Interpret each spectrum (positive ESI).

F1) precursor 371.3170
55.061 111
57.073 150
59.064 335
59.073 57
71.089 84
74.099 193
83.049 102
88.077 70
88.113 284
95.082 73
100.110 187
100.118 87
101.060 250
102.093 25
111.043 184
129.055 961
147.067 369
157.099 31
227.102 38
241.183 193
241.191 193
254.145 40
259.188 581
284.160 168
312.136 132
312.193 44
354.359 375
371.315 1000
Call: Tentative composition C22H43O4+. A better scan would help confirm this. It comes off at 3.6 min.

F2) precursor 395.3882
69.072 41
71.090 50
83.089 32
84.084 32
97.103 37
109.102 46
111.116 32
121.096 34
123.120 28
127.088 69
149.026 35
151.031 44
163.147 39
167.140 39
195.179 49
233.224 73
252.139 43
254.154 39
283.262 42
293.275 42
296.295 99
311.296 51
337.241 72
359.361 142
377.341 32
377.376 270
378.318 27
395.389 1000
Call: Tentative composition C26H51O2+. It comes off at 3.7 min.

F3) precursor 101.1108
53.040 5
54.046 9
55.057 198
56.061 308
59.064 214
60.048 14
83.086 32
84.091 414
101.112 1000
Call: Neutral losses: C3H6 to 59.064. It comes off at 3.5 min.

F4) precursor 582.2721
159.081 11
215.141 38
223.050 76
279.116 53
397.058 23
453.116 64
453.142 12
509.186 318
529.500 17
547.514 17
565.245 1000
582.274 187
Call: Tentative composition C29H46NO7P2+. It comes off at 3.5 min.

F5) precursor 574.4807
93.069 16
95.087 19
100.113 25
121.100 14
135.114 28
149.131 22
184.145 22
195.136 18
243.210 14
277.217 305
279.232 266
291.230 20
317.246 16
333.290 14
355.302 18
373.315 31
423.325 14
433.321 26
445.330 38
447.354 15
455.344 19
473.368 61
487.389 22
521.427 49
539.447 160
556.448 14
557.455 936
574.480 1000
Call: Neutral losses: NH3 to 557.455, H2O + NH3 to 539.447. Formula candidates: C36H64NO4+ 0.79; C34H65NNaO4+ 0.10. If right, neutral C36H60O4, [M+NH4]+. If C36H64NO4+: peaks explained: 557.455 C36H61O4+, 539.447 C36H59O3+, 445.330 C28H45O4+, 279.232 C18H31O2+, 277.217 C18H29O2+. It comes off at 3.6 min.

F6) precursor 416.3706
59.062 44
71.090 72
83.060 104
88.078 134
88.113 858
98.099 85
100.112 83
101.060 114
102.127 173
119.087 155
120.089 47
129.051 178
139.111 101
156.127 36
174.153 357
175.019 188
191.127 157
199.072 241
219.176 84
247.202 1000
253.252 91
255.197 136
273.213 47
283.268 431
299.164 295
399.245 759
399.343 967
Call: Fragments with one fitting formula: 119.087 C9H11+, 102.127 C6H16N+, 100.112 C6H14N+, 88.113 C5H14N+, 83.060 C4H7N2+. It comes off at 3.7 min.

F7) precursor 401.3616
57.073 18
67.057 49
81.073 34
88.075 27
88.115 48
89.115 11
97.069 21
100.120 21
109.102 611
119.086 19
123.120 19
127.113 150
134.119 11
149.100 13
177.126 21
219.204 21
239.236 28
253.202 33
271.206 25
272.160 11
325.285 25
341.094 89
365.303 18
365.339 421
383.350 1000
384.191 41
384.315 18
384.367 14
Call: Neutral losses: H2O to 383.350. Fragments with one fitting formula: 109.102 C8H13+. It comes off at 3.6 min.

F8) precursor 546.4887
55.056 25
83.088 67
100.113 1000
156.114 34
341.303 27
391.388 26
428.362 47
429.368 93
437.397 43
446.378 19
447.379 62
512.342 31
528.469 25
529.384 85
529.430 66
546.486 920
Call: Fragments with one fitting formula: 100.113 C6H14N+. Formula candidates: C35H64NO3+ 0.37. It comes off at 3.6 min.

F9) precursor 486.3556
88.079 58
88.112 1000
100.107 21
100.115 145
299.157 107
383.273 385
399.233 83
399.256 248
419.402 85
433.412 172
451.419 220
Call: Tentative composition C28H49NNaO4+. Another ion of the same compound would help confirm this. It comes off at 3.6 min.
Peaks: 88.112 C5H14N+

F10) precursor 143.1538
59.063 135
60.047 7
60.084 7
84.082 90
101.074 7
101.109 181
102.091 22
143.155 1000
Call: Tentative composition C8H19N2+. Another ion of the same compound would help confirm this. It comes off at 3.7 min.

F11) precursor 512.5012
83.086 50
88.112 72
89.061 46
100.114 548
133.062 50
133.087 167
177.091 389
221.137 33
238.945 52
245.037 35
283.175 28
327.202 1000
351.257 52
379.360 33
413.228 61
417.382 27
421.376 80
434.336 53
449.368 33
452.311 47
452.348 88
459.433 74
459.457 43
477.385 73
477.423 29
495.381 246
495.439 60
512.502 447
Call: Fragments with one fitting formula: 133.087 C6H13O3+, 88.112 C5H14N+. It comes off at 3.7 min.

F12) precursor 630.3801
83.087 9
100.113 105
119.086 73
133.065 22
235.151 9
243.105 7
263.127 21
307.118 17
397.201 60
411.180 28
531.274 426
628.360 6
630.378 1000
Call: Fragments with one fitting formula: 119.086 C9H11+, 100.113 C6H14N+. Formula candidates: C39H52NO6+ 0.16. It comes off at 3.5 min.

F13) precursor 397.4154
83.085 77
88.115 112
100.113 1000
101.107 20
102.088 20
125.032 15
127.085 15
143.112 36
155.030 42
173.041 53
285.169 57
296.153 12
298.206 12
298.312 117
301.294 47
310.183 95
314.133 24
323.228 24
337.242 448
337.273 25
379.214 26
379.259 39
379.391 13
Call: Fragments with one fitting formula: 100.113 C6H14N+, 83.085 C6H11+. It comes off at 3.7 min.

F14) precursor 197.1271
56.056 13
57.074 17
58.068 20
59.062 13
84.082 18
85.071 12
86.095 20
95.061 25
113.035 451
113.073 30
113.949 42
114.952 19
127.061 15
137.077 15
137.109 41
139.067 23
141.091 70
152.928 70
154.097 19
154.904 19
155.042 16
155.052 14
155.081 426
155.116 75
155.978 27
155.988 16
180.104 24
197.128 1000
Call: Ion C10H17N2O2+, likely [M+H]+ of C10H16N2O2; structure open. It comes off at 3.6 min.
Peaks: 95.061 C5H7N2+; 113.035 C4H5N2O2+ (loss of C6H12); 141.091 C8H13O2+ (loss of C2H4N2); 155.081 C7H11N2O2+ (loss of C3H6); 197.128 C10H17N2O2+ (precursor)

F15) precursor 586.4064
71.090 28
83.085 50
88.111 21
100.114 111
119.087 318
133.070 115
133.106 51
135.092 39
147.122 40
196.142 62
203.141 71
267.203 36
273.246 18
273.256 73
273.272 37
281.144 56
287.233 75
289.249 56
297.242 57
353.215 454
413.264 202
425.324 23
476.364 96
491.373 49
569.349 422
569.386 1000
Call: Fragments with one fitting formula: 119.087 C9H11+, 83.085 C6H11+. It comes off at 3.5 min.

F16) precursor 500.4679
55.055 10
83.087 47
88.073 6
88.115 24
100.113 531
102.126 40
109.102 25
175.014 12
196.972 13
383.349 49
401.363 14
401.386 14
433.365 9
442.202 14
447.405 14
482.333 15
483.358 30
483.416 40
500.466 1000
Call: Fragments with one fitting formula: 100.113 C6H14N+. Formula candidates: C30H62NO4+ 0.37. It comes off at 3.6 min.

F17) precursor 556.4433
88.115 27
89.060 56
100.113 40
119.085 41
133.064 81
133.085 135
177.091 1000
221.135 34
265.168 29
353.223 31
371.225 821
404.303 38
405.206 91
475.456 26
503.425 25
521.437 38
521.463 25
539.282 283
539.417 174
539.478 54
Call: Neutral losses: NH3 to 539.417. Fragments with one fitting formula: 89.060 C4H9O2+. It comes off at 3.6 min.

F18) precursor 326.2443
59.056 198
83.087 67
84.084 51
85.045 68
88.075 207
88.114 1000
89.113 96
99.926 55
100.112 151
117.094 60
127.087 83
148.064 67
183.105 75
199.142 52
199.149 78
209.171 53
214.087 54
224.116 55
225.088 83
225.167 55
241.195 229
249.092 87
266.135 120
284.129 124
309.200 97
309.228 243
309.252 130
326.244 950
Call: Fragments with one fitting formula: 127.087 C6H11N2O+, 100.112 C6H14N+. It comes off at 3.5 min.

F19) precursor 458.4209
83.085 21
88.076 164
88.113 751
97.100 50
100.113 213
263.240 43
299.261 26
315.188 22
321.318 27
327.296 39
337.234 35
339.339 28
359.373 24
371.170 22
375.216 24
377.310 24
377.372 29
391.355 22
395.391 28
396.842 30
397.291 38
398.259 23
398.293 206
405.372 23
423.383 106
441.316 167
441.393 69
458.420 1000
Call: Neutral losses: H2O + NH3 to 423.383. Formula candidates: C27H56NO4+ 0.89. If C27H56NO4+: fragment formulas: 441.393 C27H53O4+, 423.383 C27H51O3+, 97.100 C7H13+. It comes off at 3.5 min.

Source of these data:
Organism: Homo sapiens
Material: plasma
Method: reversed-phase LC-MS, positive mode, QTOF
Clinical group: scleroderma, low risk of PAH
Treatment: peak exercise
Dataset: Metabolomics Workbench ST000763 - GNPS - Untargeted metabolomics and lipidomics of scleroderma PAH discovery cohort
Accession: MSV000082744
